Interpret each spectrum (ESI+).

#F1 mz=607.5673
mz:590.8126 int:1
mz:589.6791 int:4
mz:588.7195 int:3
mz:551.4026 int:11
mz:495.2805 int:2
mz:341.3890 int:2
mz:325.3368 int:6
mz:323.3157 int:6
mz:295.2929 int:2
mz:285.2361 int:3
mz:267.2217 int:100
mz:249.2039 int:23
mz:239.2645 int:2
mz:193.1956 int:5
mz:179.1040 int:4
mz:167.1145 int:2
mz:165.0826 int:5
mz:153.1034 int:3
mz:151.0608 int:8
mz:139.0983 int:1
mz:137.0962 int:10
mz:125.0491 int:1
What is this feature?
Composition C39H75O4+; not identified further. This scan alone may not settle the call. Retention 3913 s.

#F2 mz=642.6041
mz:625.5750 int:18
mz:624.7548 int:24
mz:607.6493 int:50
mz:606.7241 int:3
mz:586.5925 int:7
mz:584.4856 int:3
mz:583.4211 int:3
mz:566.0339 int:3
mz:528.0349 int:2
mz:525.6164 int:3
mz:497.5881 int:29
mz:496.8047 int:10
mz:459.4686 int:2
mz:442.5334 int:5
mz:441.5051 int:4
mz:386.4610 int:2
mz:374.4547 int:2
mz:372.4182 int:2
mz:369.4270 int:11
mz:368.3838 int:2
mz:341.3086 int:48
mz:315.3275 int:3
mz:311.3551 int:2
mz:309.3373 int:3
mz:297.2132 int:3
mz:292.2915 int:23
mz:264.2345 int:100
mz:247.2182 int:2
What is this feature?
Tentative composition C39H80NO5+. Retention 3915 s.

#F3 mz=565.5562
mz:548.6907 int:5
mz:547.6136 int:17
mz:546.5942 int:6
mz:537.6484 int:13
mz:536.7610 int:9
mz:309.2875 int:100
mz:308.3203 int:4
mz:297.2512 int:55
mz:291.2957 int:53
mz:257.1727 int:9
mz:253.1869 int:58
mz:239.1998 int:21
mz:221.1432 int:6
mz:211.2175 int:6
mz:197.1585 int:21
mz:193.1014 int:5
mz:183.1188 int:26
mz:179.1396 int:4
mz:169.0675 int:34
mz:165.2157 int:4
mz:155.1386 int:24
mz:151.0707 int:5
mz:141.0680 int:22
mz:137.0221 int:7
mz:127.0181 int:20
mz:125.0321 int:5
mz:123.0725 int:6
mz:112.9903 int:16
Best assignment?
Tentative composition C37H73O3+. Another ion of the same compound would help confirm this. Some main peaks are unassigned, so the spectrum may be mixed. Retention 3920 s.

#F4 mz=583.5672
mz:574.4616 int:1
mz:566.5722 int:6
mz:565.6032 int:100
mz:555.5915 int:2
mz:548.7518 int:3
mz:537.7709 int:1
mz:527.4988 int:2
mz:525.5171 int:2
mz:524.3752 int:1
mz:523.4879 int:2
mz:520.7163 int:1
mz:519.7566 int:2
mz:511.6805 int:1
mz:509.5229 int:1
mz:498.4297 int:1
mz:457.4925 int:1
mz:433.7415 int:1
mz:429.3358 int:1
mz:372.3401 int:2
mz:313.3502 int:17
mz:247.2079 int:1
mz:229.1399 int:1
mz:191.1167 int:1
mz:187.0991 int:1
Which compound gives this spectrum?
Tentative composition C37H75O4+. This scan alone may not settle the call. Some main peaks are unassigned, so the spectrum may be mixed. Retention 3921 s.

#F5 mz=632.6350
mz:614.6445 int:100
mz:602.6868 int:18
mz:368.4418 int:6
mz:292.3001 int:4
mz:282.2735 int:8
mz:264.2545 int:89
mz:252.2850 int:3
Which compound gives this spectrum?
Composition C42H82NO2+; not identified further. This scan alone may not settle the call. Some main peaks are unassigned, so the spectrum may be mixed. Retention 3932 s.

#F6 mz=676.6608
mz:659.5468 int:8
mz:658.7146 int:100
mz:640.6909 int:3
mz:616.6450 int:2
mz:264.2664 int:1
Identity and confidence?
Tentative composition C44H86NO3+. Some main peaks are unassigned, so the spectrum may be mixed. Retention 3936 s.

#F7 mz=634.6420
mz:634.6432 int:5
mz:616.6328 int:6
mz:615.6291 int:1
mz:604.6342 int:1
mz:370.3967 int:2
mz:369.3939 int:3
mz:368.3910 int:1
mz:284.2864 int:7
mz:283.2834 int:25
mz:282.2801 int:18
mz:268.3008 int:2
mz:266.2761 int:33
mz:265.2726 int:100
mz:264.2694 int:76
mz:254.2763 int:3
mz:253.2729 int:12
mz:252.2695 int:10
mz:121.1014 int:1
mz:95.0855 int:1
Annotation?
Tentative composition C42H82NO2+. What was isolated is the M+2 isotope of that ion. Retention 3941 s.

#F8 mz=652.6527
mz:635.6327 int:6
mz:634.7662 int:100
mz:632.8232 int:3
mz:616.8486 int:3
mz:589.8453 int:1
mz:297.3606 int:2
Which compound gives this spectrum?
Reads as inorganic or metal-containing ion. (p = 0.65). Retention 3942 s.

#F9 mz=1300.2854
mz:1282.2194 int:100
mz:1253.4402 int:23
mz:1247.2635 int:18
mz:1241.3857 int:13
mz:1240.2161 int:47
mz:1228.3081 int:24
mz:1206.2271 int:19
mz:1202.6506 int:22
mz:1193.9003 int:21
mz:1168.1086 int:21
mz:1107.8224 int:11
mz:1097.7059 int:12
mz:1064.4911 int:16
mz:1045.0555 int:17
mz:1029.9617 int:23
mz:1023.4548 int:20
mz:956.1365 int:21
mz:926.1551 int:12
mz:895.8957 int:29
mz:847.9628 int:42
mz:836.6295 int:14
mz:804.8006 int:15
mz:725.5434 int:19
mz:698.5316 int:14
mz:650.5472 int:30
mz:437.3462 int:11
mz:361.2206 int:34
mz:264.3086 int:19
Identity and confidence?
Tentative composition C84H167N2O6+. Another ion of the same compound would help confirm this. Some main peaks are unassigned, so the spectrum may be mixed. Retention 3943 s.

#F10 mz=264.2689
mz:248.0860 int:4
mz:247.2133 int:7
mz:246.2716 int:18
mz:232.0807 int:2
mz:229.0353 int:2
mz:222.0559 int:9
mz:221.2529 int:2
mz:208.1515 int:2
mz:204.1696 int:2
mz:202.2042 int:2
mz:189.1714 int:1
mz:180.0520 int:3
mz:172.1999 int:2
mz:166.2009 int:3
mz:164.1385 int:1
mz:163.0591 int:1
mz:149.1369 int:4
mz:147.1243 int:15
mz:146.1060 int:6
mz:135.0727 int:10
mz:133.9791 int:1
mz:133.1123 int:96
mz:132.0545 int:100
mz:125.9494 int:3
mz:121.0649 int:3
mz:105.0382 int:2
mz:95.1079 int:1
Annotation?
Tentative composition C18H34N+. May be an in-source fragment. Some main peaks are unassigned, so the spectrum may be mixed. Retention 3950 s.

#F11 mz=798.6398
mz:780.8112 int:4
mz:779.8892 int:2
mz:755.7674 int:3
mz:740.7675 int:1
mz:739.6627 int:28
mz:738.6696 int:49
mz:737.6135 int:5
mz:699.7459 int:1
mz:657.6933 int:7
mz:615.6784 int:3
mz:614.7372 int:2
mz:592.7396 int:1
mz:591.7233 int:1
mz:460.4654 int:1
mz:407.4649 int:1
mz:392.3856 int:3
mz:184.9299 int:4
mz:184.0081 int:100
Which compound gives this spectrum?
Tentatively the lipid PC 38:1 (C46H90NO8P, [M+H-H2O]+). (p = 0.50). Retention 3959 s.

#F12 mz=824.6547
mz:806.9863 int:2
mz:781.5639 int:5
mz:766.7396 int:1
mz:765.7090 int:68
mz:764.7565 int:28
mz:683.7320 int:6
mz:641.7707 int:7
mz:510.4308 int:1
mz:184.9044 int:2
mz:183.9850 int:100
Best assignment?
Tentative composition C48H91NO7P+. Some main peaks are unassigned, so the spectrum may be mixed. Retention 3977 s.

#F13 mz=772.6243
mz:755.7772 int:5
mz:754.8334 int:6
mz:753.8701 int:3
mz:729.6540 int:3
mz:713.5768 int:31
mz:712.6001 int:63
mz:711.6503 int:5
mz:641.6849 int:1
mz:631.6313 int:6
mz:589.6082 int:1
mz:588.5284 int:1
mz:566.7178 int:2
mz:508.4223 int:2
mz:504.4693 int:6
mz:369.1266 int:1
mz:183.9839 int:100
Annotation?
Tentative composition C44H87NO7P+. Some main peaks are unassigned, so the spectrum may be mixed. Retention 3983 s.

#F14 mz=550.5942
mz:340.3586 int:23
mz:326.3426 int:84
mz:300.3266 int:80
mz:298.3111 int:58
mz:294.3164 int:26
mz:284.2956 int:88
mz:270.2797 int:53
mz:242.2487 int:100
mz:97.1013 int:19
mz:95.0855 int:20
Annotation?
Tentative composition C37H76NO+. (p = 0.57). Retention 3983 s.
Ranked candidates for C37H75NO [M+H]+: 0.10 N-octadecylnonadecanamide, CCCCCCCCCCCCCCCCCCNC(=O)CCCCCCCCCCCCCCCCCC | 0.04 CCCCCCCCCCCCCCCCCCCCCCNC(=O)CCCCCCCCCCCCCC (in silico) | 0.03 N-heptadecylicosanamide, CCCCCCCCCCCCCCCCCCCC(=O)NCCCCCCCCCCCCCCCCC | 0.03 CCCCCCCCCCCCCCCCCCCNC(=O)CCCCCCCCCCCCCCCCC (in silico) | 0.80 something else
Fragment ions: 340.3586 C22H46NO+ | 326.3426 C21H44NO+ | 300.3266 C19H42NO+ | 298.3111 C19H40NO+ | 294.3164 C20H40N+ | 284.2956 C18H38NO+ | 270.2797 C17H36NO+ | 242.2487 C15H32NO+ | 97.1013 C7H13+ | 95.0855 C7H11+

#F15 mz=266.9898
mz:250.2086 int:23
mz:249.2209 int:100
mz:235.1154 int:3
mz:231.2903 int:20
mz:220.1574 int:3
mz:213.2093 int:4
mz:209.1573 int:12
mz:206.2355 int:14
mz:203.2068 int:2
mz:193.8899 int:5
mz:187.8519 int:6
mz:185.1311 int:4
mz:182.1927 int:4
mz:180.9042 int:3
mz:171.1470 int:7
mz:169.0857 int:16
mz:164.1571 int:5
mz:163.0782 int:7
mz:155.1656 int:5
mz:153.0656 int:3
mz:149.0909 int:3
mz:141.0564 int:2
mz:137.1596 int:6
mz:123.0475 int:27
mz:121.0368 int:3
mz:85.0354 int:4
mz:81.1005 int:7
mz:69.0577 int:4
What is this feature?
Reads as inorganic or metal-containing ion. This scan alone may not settle the call. (p = 0.78). Retention 3987 s.

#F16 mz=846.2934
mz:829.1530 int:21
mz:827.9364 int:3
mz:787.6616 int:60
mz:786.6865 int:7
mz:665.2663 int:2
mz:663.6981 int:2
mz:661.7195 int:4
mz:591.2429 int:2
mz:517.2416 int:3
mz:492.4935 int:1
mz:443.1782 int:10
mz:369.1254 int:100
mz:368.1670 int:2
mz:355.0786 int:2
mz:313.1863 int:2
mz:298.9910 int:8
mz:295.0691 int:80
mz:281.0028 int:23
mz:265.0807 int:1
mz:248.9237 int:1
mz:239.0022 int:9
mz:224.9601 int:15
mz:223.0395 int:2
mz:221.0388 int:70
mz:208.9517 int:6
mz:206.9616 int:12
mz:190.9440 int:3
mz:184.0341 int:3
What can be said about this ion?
Reads as siloxane background ion. This scan alone may not settle the call. (p = 0.93). Retention 3991 s.

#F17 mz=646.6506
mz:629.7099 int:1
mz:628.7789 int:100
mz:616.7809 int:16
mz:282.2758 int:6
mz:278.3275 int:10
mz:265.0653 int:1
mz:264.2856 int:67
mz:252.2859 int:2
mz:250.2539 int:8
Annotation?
Tentative composition C43H84NO2+. Some main peaks are unassigned, so the spectrum may be mixed. Retention 3993 s.

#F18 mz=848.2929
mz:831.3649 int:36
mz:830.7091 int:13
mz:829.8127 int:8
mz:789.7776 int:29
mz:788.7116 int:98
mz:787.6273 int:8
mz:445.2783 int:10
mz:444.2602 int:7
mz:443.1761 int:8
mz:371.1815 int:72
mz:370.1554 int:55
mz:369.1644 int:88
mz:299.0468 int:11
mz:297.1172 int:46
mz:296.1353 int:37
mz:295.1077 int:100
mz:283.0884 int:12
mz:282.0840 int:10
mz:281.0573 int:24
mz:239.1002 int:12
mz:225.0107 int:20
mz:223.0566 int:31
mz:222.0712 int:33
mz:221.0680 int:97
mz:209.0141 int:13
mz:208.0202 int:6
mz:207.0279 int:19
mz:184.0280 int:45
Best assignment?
Reads as siloxane background ion. This scan alone may not settle the call. (p = 0.93). Retention 3993 s.

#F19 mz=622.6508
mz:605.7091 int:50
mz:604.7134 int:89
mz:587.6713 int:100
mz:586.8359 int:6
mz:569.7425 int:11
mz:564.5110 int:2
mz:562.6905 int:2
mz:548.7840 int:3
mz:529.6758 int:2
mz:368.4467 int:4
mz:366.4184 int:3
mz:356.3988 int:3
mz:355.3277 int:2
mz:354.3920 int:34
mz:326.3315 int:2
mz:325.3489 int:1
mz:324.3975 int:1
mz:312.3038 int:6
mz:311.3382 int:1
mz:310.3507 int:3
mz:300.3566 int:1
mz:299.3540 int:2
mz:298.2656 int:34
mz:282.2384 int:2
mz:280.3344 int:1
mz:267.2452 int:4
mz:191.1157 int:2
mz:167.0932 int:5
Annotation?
Composition C41H84NO2+; not identified further. This scan alone may not settle the call. Some main peaks are unassigned, so the spectrum may be mixed. Retention 3997 s.

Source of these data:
Sample origin: Homo sapiens
MS platform: LTQ Orbitrap Velos
Method: lipidomics LC-MS/MS, positive mode, HSS T3, LTQ Orbitrap Velos
Treatment: icMERS-CoV infection
Time: 48 h
Material: primary lung fibroblasts
Dataset: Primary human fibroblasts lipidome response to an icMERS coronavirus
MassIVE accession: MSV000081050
